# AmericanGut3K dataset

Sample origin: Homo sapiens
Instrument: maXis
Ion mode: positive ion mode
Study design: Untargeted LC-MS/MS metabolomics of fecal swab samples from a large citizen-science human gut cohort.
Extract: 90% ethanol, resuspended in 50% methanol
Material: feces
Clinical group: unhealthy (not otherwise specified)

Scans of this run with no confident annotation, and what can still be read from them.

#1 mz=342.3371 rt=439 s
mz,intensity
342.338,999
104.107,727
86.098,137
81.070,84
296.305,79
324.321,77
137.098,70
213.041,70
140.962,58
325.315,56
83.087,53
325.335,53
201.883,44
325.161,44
Fragments: 104.107 C5H14NO+, 81.070 C6H9+. C21H44NO2+; most likely C21H43NO2 as [M+H]+. No structure assigned.
Candidates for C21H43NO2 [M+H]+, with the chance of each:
N-[(2R)-1-hydroxy-3-methylbutan-2-yl]hexadecanamide, CCCCCCCCCCCCCCCC(=O)NC(CO)C(C)C (0.17)
N-(2-hydroxypropyl)octadecanamide, CCCCCCCCCCCCCCCCCC(=O)NCC(C)O (0.04)
none of these (0.79)

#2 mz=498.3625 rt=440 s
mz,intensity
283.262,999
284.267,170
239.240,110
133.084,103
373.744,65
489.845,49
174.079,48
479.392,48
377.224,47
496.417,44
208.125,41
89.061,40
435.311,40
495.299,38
Tentative composition C24H52NO9+. The call may need more than this one scan. Some main peaks are unassigned, so the spectrum may be mixed.

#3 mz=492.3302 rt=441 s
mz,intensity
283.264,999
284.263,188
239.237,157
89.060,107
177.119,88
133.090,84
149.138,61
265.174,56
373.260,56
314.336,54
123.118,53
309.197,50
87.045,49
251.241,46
Tentative composition C28H46NO6+. This scan alone may not settle the call.

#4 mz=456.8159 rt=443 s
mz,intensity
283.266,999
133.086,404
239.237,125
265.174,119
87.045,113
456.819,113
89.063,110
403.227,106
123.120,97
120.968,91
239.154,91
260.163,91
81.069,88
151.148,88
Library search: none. No confident formula. Low-mass fragments fit 151.148 C11H19+, 87.045 C4H7O2+.

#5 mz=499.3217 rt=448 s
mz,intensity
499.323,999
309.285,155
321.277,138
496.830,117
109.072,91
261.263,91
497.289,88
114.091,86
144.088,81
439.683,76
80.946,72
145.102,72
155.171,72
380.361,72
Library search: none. No confident formula. Low-mass fragments fit 145.102 C11H13+.

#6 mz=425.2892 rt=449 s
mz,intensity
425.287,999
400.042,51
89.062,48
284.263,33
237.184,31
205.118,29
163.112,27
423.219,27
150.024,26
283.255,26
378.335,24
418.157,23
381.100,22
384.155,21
Tentative composition C22H42NaO6+. This scan alone may not settle the call.

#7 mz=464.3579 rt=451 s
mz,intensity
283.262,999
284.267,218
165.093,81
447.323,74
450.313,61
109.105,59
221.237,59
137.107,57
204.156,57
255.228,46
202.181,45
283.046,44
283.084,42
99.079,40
Main product ions: 283.262 C18H35O2+, 202.181 C11H24NO2+. Tentative composition C24H50NO7+.

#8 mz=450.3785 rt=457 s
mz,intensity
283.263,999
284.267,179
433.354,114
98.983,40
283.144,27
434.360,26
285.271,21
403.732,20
Ion formula C24H52NO6+; adduct and structure open. Some main peaks are unassigned, so the spectrum may be mixed.

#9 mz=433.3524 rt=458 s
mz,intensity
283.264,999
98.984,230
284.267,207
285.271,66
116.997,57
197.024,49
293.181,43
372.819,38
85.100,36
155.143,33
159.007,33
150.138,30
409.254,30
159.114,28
Ion formula C24H49O6+; adduct and structure open. This scan alone may not settle the call.

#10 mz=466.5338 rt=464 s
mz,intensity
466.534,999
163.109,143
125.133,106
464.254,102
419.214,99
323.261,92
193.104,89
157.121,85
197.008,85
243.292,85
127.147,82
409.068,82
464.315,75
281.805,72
Tentative composition C32H68N+. This scan alone may not settle the call.

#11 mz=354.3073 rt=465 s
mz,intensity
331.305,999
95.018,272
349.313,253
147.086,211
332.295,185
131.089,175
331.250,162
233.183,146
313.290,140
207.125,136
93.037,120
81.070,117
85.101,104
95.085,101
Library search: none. No confident formula. Low-mass fragments fit 95.085 C7H11+, 85.101 C6H13+, 81.070 C6H9+.

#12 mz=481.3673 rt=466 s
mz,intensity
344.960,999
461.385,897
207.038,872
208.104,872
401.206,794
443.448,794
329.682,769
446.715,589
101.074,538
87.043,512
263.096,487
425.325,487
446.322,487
Tentative composition C30H50NaO3+. This ion alone may not settle the call.

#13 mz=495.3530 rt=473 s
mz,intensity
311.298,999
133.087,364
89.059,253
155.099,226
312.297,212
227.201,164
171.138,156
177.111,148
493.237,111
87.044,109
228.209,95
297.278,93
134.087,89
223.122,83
Tentative composition C24H52N2O6P+. This scan alone may not settle the call.

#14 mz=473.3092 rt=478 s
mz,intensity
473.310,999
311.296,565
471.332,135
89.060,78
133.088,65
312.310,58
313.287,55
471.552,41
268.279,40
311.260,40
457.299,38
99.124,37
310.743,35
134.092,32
Tentative composition C25H45O8+. This scan alone may not settle the call.

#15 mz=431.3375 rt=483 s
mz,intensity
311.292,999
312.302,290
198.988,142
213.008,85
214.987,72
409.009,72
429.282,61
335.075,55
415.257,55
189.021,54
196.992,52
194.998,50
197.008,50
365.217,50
Ion formula C24H47O6+; adduct and structure open. This scan alone may not settle the call.

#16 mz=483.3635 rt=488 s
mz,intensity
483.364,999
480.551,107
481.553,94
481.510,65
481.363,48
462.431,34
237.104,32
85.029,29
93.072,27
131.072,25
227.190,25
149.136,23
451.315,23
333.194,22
Tentative composition C26H52NaO6+. This scan alone may not settle the call.

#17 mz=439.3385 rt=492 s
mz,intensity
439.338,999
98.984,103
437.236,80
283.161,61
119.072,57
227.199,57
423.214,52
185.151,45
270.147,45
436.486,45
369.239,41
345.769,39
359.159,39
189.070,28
Ion formula C24H48NaO5+; adduct and structure open. This ion alone may not settle the call.

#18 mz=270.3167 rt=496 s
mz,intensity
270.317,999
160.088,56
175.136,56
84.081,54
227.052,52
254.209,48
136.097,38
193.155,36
Tentative composition C18H40N+. This scan alone may not settle the call.

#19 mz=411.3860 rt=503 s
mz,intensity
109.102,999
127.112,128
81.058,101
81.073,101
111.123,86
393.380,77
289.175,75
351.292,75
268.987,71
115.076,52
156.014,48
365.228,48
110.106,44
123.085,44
C26H51O3+; most likely C26H50O3 as [M+H]+. No structure assigned. This scan alone may not settle the call.
Candidates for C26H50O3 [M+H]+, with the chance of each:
4-(oxolan-2-yl)butan-2-yl octadecanoate, CCCCCCCCCCCCCCCCCC(=O)OC(C)CCC1CCCO1 (0.12)
none of these (0.88)

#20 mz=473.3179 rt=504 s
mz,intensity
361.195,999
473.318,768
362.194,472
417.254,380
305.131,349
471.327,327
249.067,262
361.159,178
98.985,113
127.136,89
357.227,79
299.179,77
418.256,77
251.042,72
Ion formula C29H46O3P+; adduct and structure open. This scan alone may not settle the call.

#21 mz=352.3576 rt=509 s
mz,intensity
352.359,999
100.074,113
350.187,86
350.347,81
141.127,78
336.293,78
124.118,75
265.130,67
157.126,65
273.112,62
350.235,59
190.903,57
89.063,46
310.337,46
Tentative composition C23H46NO+. This scan alone may not settle the call.

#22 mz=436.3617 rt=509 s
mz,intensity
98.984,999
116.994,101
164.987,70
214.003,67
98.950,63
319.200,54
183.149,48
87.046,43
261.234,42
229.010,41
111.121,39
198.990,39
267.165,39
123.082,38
Tentative composition C24H52O4P+. The selected precursor is its M+1 isotope peak.

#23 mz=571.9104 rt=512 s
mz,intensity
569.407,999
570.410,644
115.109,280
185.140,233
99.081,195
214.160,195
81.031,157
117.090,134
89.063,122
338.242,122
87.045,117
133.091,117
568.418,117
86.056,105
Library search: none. No confident formula. Low-mass fragments fit 99.081 C6H11O+, 87.045 C4H7O2+.

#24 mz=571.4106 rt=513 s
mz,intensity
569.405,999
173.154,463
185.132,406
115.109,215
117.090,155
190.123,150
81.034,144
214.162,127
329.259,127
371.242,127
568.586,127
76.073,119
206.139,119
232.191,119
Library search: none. No confident formula. Low-mass fragments fit 173.154 C10H21O2+, 81.034 C5H5O+.

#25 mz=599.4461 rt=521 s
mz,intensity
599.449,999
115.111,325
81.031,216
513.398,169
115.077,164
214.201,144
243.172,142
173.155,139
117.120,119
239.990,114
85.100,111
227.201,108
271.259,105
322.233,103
Tentative composition C32H64NaO8+. This scan alone may not settle the call.

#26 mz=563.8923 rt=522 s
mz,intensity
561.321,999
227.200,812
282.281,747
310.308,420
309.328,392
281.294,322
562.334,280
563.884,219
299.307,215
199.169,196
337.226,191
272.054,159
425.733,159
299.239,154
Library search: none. No confident formula.

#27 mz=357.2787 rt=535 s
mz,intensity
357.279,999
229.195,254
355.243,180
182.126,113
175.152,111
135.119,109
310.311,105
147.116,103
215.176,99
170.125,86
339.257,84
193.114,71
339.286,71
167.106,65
Tentative composition C24H37O2+.

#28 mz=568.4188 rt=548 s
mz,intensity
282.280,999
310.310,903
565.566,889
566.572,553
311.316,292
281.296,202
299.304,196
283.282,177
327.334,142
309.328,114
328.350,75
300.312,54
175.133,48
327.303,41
Tentative composition C32H58NO7+. This scan alone may not settle the call.

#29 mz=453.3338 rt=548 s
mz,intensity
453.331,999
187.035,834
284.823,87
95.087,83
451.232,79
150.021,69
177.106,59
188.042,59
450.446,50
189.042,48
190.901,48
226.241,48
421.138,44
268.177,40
Tentative composition C23H50O6P+. This scan alone may not settle the call.
